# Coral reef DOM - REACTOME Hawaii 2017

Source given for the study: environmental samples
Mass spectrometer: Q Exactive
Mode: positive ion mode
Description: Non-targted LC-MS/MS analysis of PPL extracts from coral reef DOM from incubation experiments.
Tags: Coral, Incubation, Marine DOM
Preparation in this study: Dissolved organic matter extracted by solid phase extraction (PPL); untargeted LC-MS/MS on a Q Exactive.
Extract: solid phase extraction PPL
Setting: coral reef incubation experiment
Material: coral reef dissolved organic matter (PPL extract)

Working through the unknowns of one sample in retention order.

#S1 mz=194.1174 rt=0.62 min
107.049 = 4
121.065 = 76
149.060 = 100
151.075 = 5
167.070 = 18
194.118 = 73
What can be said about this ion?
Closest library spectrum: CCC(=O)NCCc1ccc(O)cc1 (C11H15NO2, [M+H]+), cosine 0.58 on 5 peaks; too weak to name it. No formula scored well.

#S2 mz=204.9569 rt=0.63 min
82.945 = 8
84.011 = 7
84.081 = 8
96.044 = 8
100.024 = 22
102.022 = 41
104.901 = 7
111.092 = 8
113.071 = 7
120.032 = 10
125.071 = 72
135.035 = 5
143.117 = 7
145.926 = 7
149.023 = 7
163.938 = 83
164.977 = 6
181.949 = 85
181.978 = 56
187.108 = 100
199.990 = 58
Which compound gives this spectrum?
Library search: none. No formula scored well.

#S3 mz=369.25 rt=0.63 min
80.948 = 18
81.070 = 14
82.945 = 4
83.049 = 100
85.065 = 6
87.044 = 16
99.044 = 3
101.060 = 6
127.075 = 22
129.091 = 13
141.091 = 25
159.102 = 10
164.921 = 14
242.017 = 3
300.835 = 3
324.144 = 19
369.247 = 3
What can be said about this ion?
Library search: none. No formula scored well. By mass alone: 159.102 C8H15O3+, 141.091 C8H13O2+, 129.091 C7H13O2+, 101.060 C5H9O2+, 87.044 C4H7O2+, 85.065 C5H9O+, 83.049 C5H7O+, 81.070 C6H9+.

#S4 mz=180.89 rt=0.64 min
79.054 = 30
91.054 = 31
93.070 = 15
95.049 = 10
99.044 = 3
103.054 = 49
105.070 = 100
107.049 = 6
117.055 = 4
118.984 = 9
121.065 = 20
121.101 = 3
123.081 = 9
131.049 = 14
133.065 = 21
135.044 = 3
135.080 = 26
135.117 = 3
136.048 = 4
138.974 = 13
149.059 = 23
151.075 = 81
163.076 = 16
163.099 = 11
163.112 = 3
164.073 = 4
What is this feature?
Reads as inorganic or metal-containing ion. This scan alone may not settle the call.

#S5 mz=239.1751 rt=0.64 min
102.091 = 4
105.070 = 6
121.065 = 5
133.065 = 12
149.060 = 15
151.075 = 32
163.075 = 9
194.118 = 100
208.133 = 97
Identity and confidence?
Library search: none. No formula scored well. By mass alone: 105.070 C8H9+.

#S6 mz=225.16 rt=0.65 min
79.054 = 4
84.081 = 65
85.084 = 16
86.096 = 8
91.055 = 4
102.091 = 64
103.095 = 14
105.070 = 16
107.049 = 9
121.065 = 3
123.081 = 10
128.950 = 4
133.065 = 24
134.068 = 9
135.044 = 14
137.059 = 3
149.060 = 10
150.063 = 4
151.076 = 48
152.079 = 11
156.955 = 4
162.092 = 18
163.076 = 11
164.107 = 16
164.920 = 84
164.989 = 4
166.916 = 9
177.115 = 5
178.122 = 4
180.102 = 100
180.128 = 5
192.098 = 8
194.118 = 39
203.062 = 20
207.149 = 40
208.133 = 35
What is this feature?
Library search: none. No formula scored well. By mass alone: 123.081 C8H11O+, 107.049 C7H7O+, 105.070 C8H9+, 102.091 C5H12NO+, 86.096 C5H12N+, 84.081 C5H10N+.

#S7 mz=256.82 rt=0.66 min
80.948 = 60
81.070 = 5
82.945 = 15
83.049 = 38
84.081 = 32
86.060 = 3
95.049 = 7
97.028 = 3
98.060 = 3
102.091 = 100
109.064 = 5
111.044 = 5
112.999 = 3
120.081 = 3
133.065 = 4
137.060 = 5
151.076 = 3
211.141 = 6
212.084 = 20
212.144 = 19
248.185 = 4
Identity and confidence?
Reads as inorganic or metal-containing ion. This scan alone may not settle the call.

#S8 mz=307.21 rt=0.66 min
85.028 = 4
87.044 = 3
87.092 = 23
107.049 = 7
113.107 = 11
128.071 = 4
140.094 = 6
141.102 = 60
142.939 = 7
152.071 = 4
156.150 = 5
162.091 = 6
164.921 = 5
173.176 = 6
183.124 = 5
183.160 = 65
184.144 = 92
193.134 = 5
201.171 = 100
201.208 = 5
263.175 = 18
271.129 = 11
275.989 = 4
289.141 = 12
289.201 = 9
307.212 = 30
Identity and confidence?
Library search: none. No formula scored well. By mass alone: 173.176 C8H21N4+, 141.102 C7H13N2O+, 113.107 C6H13N2+, 87.092 C4H11N2+.

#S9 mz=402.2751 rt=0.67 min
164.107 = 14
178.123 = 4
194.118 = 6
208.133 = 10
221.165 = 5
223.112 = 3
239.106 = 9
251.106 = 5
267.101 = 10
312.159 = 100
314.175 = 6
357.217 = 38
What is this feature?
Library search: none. No formula scored well. By mass alone: 164.107 C10H14NO+.

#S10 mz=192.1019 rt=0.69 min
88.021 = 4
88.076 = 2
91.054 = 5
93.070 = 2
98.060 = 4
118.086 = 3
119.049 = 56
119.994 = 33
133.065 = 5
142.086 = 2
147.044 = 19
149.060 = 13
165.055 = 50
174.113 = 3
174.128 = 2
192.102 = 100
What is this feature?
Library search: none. No formula scored well. By mass alone: 98.060 C5H8NO+, 91.054 C7H7+.

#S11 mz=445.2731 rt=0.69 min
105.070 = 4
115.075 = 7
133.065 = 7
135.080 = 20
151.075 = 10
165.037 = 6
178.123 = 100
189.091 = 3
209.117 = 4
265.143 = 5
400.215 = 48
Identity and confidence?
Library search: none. No formula scored well.

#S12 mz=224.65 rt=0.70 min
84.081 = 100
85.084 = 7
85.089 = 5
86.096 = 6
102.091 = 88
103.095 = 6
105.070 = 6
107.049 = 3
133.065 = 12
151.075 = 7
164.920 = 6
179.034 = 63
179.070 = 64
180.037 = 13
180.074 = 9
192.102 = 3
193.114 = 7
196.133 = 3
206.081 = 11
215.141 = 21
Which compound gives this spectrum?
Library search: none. No formula scored well.

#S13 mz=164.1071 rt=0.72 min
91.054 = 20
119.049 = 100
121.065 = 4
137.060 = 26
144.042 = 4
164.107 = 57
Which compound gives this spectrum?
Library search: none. No formula scored well. By mass alone: 91.054 C7H7+.

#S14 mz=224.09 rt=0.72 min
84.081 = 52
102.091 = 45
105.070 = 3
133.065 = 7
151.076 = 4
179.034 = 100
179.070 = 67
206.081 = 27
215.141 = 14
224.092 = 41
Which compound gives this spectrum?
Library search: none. No formula scored well. By mass alone: 102.091 C5H12NO+, 84.081 C5H10N+.

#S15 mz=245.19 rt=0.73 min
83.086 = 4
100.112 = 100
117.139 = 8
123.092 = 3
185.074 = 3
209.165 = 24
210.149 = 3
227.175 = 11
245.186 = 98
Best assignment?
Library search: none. No formula scored well.

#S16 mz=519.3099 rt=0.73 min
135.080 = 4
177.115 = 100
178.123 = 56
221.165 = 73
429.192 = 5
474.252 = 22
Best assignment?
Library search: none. No formula scored well.
